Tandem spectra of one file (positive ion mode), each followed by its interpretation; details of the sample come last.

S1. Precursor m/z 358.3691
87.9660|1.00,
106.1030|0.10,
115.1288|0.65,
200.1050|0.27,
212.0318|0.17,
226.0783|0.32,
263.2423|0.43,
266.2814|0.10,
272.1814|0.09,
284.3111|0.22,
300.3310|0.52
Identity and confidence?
Tentative composition C22H48NO2+. Much of the strong signal is not assigned to this ion. Retention 1685 s.

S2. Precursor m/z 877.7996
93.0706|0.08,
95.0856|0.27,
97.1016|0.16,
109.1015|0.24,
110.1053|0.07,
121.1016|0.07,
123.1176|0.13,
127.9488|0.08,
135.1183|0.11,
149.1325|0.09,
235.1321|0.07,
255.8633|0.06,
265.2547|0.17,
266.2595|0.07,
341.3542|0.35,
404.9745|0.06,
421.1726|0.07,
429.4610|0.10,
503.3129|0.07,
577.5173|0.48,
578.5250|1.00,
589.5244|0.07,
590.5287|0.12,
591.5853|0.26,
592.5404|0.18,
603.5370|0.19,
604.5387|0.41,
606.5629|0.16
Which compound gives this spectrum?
Tentative composition C54H105N2O6+. Another ion of the same compound would help confirm this. Confidence 0.64. Retention 1685 s.
Assigned peaks: 603.5370 C39H71O4+ | 591.5853 C38H75N2O2+ | 590.5287 C38H70O4+• | 577.5173 C32H69N2O6+ | 341.3542 C21H45N2O+ | 149.1325 C11H17+ | 135.1183 C10H15+ | 123.1176 C9H15+ | 121.1016 C9H13+ | 109.1015 C8H13+ | 97.1016 C7H13+ | 95.0856 C7H11+ | 93.0706 C7H9+

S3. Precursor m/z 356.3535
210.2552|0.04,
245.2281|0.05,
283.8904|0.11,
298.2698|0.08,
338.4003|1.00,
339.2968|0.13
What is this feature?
The ion is C22H46NO2+. Much of the strong signal is not assigned to this ion. Retention 1691 s.

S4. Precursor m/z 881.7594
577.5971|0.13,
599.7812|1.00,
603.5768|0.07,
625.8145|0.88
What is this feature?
The ion is C55H102NaO6+. This scan alone may not settle the call. Much of the strong signal is not assigned to this ion. Retention 1691 s.

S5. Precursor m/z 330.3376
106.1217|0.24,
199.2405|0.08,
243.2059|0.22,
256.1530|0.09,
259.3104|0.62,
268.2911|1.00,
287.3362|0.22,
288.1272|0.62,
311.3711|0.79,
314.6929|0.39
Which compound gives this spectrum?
Tentative composition C20H44NO2+. Much of the strong signal is not assigned to this ion. Retention 1694 s.

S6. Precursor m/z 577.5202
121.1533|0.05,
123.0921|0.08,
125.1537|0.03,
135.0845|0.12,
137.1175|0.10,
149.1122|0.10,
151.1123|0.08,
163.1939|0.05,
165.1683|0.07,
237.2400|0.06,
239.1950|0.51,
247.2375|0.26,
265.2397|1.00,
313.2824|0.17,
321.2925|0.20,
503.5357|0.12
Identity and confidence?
Tentative composition C37H69O4+. This scan alone may not settle the call. Much of the strong signal is not assigned to this ion. Retention 1695 s.

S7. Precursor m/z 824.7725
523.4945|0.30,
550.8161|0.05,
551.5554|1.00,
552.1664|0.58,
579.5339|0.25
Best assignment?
Tentative composition C51H102NO6+. Retention 1696 s.

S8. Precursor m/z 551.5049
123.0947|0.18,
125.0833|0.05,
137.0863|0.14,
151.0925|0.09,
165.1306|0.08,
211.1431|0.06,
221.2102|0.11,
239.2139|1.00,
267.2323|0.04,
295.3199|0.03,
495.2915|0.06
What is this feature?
The ion is C35H67O4+. This scan alone may not settle the call. Much of the strong signal is not assigned to this ion. Retention 1696 s.

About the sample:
Sample origin: Homo sapiens
Mass spectrometer: LTQ Orbitrap Velos
This injection: material: cells; time: 48 h; treatment: viral protein S plasmid; strain: HEK293T
Data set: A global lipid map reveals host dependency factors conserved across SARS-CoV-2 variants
